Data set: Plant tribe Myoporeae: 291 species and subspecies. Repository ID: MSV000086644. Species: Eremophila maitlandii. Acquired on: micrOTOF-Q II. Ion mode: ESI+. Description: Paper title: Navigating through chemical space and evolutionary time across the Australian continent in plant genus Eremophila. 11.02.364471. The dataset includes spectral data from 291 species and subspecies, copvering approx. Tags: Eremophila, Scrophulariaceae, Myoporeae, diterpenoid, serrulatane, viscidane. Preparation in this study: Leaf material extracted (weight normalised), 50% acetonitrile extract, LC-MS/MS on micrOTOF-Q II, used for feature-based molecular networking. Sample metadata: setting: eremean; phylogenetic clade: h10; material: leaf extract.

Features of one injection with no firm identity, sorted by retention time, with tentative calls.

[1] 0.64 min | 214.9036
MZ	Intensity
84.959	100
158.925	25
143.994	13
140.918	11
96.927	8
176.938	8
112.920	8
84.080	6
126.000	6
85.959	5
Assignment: Reads as inorganic or metal-containing ion. Confidence 0.80.

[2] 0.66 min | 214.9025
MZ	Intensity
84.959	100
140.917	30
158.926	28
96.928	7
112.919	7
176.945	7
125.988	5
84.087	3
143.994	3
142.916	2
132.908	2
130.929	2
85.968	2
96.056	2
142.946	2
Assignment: Reads as inorganic or metal-containing ion. Confidence 0.80.

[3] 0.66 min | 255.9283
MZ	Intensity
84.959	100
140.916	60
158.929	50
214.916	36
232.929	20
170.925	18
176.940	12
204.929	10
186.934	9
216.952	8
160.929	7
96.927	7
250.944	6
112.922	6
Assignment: Reads as inorganic or metal-containing ion. Confidence 0.80.

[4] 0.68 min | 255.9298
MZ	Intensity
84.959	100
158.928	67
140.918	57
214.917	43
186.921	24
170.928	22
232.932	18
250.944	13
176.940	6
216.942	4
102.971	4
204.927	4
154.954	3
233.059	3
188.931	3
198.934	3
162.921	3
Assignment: Reads as inorganic or metal-containing ion. Confidence 0.80.

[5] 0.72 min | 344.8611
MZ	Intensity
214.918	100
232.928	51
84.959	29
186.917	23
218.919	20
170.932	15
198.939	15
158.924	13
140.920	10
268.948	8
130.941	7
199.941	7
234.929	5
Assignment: Reads as inorganic or metal-containing ion. Confidence 0.80.

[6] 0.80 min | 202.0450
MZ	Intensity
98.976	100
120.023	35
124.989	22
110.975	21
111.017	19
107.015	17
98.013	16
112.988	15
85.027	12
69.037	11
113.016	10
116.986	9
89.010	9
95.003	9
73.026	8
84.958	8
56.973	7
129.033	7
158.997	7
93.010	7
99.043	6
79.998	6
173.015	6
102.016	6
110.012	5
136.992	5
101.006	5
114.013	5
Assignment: Probably not a sample metabolite as such: calcium adduct ion, CaC6H14N2OS+. Confidence 0.52.

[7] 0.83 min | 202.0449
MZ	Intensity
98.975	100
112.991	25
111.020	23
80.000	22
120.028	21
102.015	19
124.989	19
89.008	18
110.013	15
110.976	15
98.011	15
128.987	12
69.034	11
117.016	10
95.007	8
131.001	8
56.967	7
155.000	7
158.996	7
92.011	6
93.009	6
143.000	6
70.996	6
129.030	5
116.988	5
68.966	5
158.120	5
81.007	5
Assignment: Probably not a sample metabolite as such: calcium adduct ion, CaC6H14N2OS+. Confidence 0.52.

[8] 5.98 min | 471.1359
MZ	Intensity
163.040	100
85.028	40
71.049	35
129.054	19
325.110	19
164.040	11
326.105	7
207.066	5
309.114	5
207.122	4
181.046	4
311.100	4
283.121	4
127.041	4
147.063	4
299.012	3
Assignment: Reads as metal adduct ion. Confidence 0.58.

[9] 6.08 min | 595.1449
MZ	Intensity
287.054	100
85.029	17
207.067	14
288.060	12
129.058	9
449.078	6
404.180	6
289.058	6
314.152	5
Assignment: Tentatively Tiliroside, O=C(C=Cc1ccc(O)cc1)OCC1OC(Oc2c(-c3ccc(O)cc3)oc3cc(O)cc(O)c3c2=O)C(O)C(O)C1O or a related isomer (C30H26O13, [M+H]+). Likely class: Flavonoids. Confidence 0.64.
Peak assignments: 85.029 C4H5O2+; 207.067 C11H11O4+; 287.054 C15H11O6+
Structure candidates for C30H26O13 [M+H]+, most likely first: Tiliroside, O=C(C=Cc1ccc(O)cc1)OCC1OC(Oc2c(-c3ccc(O)cc3)oc3cc(O)cc(O)c3c2=O)C(O)C(O)C1O 37%; something else 63%

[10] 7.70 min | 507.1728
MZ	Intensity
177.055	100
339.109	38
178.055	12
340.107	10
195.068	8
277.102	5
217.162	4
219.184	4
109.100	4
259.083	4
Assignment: C21H31O14+; most likely C21H30O14 as [M+H]+. No structure assigned. Likely class: Fatty Acyls. Confidence 0.86.
Peak assignments: 177.055 C10H9O3+; 339.109 C16H19O8+

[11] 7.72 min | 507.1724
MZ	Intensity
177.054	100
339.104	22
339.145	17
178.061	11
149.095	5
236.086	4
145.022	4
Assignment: C21H31O14+; most likely C21H30O14 as [M+H]+. No structure assigned. Confidence 0.86.
Peak assignments: 149.095 C10H13O+; 177.054 C10H9O3+; 339.104 C16H19O8+; 339.145 C17H23O7+

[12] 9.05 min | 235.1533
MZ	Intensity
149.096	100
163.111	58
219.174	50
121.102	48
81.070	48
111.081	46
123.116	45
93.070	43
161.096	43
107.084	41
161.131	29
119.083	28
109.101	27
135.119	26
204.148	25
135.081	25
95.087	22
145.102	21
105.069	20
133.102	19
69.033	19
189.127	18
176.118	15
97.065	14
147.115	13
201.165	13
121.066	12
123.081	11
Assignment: Ion formula probably C11H23O5+. The call may need more than this one scan. Confidence 0.54.
Peak assignments: 69.033 C4H5O+; 81.070 C6H9+; 93.070 C7H9+; 95.087 C7H11+; 97.065 C6H9O+; 105.069 C8H9+; 107.084 C8H11+; 109.101 C8H13+; 111.081 C7H11O+; 121.066 C8H9O+; 123.081 C8H11O+; 123.116 C9H15+; 133.102 C10H13+; 135.081 C9H11O+; 135.119 C10H15+; 145.102 C11H13+; 149.096 C10H13O+; 163.111 C11H15O+

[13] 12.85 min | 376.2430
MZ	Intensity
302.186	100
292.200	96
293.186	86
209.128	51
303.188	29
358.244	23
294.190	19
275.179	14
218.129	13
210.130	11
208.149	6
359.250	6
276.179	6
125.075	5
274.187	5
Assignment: Ion formula probably C22H34NO4+. This scan alone may not settle the call. Confidence 0.68.
Peak assignments: 275.179 C21H23+

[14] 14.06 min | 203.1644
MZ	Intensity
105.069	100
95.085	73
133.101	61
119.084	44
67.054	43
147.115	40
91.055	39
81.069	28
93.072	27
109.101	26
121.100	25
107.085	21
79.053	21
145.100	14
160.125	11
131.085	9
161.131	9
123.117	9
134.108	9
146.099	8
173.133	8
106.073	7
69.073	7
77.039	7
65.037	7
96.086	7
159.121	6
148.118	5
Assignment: Ion formula C11H23O3+; adduct and structure open. This scan alone may not settle the call. Confidence 0.91.
Peak assignments: 67.054 C5H7+; 77.039 C6H5+; 79.053 C6H7+; 81.069 C6H9+; 91.055 C7H7+; 93.072 C7H9+; 95.085 C7H11+; 105.069 C8H9+; 107.085 C8H11+; 109.101 C8H13+; 119.084 C9H11+; 123.117 C9H15+; 133.101 C10H13+

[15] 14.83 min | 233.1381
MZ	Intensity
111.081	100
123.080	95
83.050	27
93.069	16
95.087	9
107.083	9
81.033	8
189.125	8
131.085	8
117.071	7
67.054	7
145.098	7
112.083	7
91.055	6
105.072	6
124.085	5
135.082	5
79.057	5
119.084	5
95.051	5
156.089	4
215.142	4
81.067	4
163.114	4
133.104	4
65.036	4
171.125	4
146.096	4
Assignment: Ion formula probably C11H21O5+. Confidence 0.59.
Peak assignments: 67.054 C5H7+; 81.033 C5H5O+; 83.050 C5H7O+; 91.055 C7H7+; 93.069 C7H9+; 95.087 C7H11+; 111.081 C7H11O+; 117.071 C9H9+; 119.084 C9H11+; 123.080 C8H11O+; 131.085 C10H11+; 135.082 C9H11O+

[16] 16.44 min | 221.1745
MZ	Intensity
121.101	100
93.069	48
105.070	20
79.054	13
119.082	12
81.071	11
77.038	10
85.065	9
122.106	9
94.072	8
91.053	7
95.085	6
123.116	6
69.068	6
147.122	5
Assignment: Ion formula probably C11H25O4+. Another ion of the same compound would help confirm this. Confidence 0.81.
Peak assignments: 69.068 C5H9+; 77.038 C6H5+; 79.054 C6H7+; 81.071 C6H9+; 85.065 C5H9O+; 91.053 C7H7+; 93.069 C7H9+; 95.085 C7H11+; 105.070 C8H9+; 123.116 C9H15+

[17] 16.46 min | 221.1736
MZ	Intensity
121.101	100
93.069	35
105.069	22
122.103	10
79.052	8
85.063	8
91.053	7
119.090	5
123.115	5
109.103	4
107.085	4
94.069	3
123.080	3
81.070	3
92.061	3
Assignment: Ion formula probably C11H25O4+. Another ion of the same compound would help confirm this. Confidence 0.83.
Peak assignments: 85.063 C5H9O+; 91.053 C7H7+; 93.069 C7H9+; 105.069 C8H9+; 109.103 C8H13+; 123.115 C9H15+

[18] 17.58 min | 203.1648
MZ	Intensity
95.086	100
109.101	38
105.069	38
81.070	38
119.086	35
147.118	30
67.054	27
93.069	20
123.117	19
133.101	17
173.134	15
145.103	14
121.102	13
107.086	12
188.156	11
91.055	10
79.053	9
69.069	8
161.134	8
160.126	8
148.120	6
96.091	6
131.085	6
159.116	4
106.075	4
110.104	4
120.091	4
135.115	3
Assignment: Ion formula C11H23O3+; adduct and structure open. This scan alone may not settle the call. Confidence 0.95.
Peak assignments: 67.054 C5H7+; 69.069 C5H9+; 79.053 C6H7+; 81.070 C6H9+; 91.055 C7H7+; 93.069 C7H9+; 95.086 C7H11+; 105.069 C8H9+; 107.086 C8H11+; 109.101 C8H13+; 119.086 C9H11+; 123.117 C9H15+; 133.101 C10H13+

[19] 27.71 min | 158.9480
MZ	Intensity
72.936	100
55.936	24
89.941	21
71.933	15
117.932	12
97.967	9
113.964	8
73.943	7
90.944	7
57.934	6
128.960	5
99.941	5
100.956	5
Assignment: Reads as inorganic or metal-containing ion. Confidence 0.80.
